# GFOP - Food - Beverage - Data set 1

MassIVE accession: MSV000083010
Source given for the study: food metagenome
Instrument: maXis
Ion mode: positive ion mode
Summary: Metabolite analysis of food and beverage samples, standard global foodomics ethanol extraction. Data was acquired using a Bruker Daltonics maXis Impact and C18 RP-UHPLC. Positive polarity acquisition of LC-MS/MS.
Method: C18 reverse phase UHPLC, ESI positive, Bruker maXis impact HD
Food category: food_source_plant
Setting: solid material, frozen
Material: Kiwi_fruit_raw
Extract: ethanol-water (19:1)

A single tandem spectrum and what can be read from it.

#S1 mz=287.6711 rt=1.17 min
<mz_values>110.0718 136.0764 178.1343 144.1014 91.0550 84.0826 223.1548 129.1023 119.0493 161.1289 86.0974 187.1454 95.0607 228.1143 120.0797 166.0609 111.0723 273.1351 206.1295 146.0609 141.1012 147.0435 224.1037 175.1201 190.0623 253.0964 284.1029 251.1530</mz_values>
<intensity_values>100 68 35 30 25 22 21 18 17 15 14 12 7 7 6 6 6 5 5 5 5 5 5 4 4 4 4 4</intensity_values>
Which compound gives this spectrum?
By mass alone: 86.0974 C5H12N+. No confident formula. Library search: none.
